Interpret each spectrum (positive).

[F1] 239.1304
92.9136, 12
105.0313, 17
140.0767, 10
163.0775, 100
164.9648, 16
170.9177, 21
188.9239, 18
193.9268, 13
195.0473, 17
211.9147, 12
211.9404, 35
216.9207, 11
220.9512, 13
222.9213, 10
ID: Unknown. tR 11.5 min.

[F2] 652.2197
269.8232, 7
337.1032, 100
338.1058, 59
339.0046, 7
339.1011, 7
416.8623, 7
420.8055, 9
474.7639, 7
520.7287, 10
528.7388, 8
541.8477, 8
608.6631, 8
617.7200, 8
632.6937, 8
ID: Ion formula probably C36H36NaO10+. The selected precursor is its M+1 isotope peak. tR 11.6 min.

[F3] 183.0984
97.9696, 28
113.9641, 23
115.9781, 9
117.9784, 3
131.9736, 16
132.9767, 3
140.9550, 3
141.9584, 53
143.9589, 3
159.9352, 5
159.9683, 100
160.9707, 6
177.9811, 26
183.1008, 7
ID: Reads as inorganic or metal-containing ion. tR 11.6 min.

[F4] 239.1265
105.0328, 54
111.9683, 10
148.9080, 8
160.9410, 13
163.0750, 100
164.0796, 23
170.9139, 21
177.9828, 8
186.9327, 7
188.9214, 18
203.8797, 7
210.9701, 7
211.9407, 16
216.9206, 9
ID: Ion C13H19O4+, likely [M+H]+ of C13H18O4; structure open. A better scan would help confirm this. tR 11.6 min.
Ranked candidates for C13H18O4 [M+H]+: 1-(2-hydroxypropoxy)propan-2-yl benzoate, CC(O)COCC(C)OC(=O)c1ccccc1 (25%); 1-(1-hydroxypropan-2-yloxy)propan-2-yl benzoate, CC(CO)OCC(C)OC(=O)c1ccccc1 (6%); not listed (69%)
Assigned peaks: 163.0750 C10H11O2+ (loss of C3H8O2); 105.0328 C7H5O+

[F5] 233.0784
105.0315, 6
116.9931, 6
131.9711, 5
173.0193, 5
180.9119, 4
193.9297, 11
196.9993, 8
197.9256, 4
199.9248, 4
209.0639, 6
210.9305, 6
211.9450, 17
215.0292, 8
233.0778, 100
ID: Ion formula probably C11H14NaO4+. A better scan would help confirm this. tR 11.9 min.

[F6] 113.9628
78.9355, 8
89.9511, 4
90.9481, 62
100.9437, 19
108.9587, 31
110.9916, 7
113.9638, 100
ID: Reads as inorganic or metal-containing ion. tR 11.9 min.

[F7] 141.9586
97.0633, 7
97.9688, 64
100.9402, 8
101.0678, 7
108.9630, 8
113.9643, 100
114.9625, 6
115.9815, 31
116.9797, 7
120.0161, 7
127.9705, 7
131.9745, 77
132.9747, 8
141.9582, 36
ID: Reads as inorganic or metal-containing ion. tR 12.0 min.

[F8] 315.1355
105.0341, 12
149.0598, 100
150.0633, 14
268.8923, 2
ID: Candidate ion formulas, none certain: C17H19N2O4+ (68% of fragment height). tR 12.0 min.

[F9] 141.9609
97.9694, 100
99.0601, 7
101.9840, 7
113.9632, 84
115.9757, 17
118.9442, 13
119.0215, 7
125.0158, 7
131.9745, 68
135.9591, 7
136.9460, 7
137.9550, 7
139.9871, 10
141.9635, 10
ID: Reads as inorganic or metal-containing ion. tR 12.0 min.

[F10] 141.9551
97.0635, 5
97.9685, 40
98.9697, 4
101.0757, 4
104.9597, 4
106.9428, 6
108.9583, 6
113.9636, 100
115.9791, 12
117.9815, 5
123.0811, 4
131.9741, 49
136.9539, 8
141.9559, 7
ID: Reads as inorganic or metal-containing ion. tR 12.0 min.

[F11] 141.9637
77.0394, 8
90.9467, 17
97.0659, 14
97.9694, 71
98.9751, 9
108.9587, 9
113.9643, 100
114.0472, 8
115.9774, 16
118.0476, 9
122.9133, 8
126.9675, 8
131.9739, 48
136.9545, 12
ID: Reads as inorganic or metal-containing ion. tR 12.1 min.

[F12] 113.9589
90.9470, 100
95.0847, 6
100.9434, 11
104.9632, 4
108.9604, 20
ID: Reads as inorganic or metal-containing ion. A better scan would help confirm this. tR 12.1 min.

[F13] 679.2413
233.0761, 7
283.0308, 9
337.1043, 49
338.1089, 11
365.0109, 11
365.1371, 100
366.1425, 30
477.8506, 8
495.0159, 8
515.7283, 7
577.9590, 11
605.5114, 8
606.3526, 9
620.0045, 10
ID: Ion C35H35N8O5S+, likely [M+H]+ of C35H34N8O5S; structure open. A better scan would help confirm this. tR 12.2 min.
Ranked candidates for C35H34N8O5S [M+H]+: [C-]#[N+]C(=Cc1cc2c(s1)-c1ccc(N(C)CCOC(=O)NCc3ccc(COc4nc(N)nc5nc[nH]c45)cc3)cc1C2(C)C)C(=O)OC (28%); COC(=O)C(C#N)=Cc1cc2c(s1)-c1ccc(N(C)CCOC(=O)NCc3ccc(COc4nc(N)nc5nc[nH]c45)cc3)cc1C2(C)C (15%); not listed (57%)

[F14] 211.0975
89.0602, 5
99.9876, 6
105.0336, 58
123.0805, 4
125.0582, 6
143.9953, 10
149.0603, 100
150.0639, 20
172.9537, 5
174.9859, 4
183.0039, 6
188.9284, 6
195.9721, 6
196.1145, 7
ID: Likely 2-(2-Hydroxyethoxy)ethyl benzoate, O=C(OCCOCCO)c1ccccc1 (C11H14O4, [M+H]+). Class: Benzene and substituted derivatives. A better scan would help confirm this. tR 12.2 min.
Ranked candidates for C11H14O4 [M+H]+: 2-(2-Hydroxyethoxy)ethyl benzoate, O=C(OCCOCCO)c1ccccc1 (71%); not listed (29%)
Assigned peaks: 149.0603 C9H9O2+ (loss of C2H6O2); 123.0805 C8H11O+ (loss of C3H4O3); 105.0336 C7H5O+ benzoyl; 89.0602 C4H9O2+

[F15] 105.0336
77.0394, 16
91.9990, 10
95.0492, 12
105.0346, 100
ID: Ion formula probably C7H5O+. tR 12.2 min.

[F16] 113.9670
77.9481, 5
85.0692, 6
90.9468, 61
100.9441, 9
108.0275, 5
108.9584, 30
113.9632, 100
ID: Reads as inorganic or metal-containing ion. A better scan would help confirm this. tR 12.3 min.

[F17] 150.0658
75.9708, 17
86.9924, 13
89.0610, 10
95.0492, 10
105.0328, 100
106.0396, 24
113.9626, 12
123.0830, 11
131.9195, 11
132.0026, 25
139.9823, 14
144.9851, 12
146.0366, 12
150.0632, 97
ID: The ion is C7H8N3O+. A better scan would help confirm this. tR 12.3 min.

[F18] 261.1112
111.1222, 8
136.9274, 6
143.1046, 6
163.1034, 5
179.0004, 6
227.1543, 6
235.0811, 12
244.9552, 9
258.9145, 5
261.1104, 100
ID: Ion formula probably C13H18NaO4+. Another ion of the same compound would help confirm this. tR 12.4 min.

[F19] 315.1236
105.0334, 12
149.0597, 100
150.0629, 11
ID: Likely Diethylene glycol dibenzoate, O=C(OCCOCCOC(=O)c1ccccc1)c1ccccc1 or a close isomer (C18H18O5, [M+H]+). tR 12.6 min.
Ranked candidates for C18H18O5 [M+H]+: Diethylene glycol dibenzoate, O=C(OCCOCCOC(=O)c1ccccc1)c1ccccc1 (42%); not listed (58%)
Assigned peaks: 149.0597 C9H9O2+; 105.0334 C7H5O+

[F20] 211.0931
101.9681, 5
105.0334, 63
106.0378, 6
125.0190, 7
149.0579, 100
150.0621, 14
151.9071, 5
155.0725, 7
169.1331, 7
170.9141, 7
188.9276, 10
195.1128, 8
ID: Ion formula probably C9H16NaO4+. A better scan would help confirm this. tR 12.6 min.
Assigned peaks: 149.0579 C7H10NaO2+ (loss of C2H6O2); 105.0334 C7H5O+

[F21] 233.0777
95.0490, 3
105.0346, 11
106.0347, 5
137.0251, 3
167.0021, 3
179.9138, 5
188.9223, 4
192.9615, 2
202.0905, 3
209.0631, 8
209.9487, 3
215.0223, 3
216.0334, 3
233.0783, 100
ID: Ion formula probably C11H14NaO4+. A better scan would help confirm this. tR 12.7 min.

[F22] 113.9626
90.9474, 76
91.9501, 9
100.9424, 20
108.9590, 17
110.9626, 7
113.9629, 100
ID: Reads as inorganic or metal-containing ion. tR 12.7 min.

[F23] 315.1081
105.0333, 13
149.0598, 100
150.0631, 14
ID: Candidate ion formulas, none certain: C15H15N4O4+ (90% of fragment height). tR 12.8 min.

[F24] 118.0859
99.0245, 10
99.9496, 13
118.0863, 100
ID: Ion formula probably C5H12NO2+. A better scan would help confirm this. tR 12.8 min.

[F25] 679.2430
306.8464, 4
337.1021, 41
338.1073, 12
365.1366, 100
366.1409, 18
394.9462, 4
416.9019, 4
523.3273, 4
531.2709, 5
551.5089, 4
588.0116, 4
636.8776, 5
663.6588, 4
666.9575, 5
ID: Ion formula probably C35H35N8O5S+. A better scan would help confirm this. tR 12.8 min.
Ranked candidates for C35H34N8O5S [M+H]+: [C-]#[N+]C(=Cc1cc2c(s1)-c1ccc(N(C)CCOC(=O)NCc3ccc(COc4nc(N)nc5nc[nH]c45)cc3)cc1C2(C)C)C(=O)OC (13%); COC(=O)C(C#N)=Cc1cc2c(s1)-c1ccc(N(C)CCOC(=O)NCc3ccc(COc4nc(N)nc5nc[nH]c45)cc3)cc1C2(C)C (5%); not listed (82%)

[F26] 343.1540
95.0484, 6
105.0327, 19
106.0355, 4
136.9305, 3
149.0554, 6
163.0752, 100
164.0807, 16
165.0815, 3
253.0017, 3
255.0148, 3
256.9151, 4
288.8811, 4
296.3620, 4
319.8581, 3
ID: Likely Di(propylene glycol) dibenzoate, CC(COCC(C)OC(=O)c1ccccc1)OC(=O)c1ccccc1 (C20H22O5, [M+H]+). A better scan would help confirm this. tR 12.9 min.
Ranked candidates for C20H22O5 [M+H]+: Di(propylene glycol) dibenzoate, CC(COCC(C)OC(=O)c1ccccc1)OC(=O)c1ccccc1 (75%); 2-(2-benzoyloxypropoxy)propyl benzoate, CC(COC(=O)c1ccccc1)OCC(C)OC(=O)c1ccccc1 (4%); not listed (21%)
Assigned peaks: 163.0752 C10H11O2+; 105.0327 C7H5O+ benzoyl; 95.0484 C6H7O+

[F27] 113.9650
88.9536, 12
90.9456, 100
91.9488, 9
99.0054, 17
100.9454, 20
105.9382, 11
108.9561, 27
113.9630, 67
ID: Probably not a sample metabolite as such: iron adduct ion, FeC2H4NO+. tR 12.9 min.

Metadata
Organism: Homo sapiens
Acquired on: maXis
Material: feces
Study: Danone fermentation study
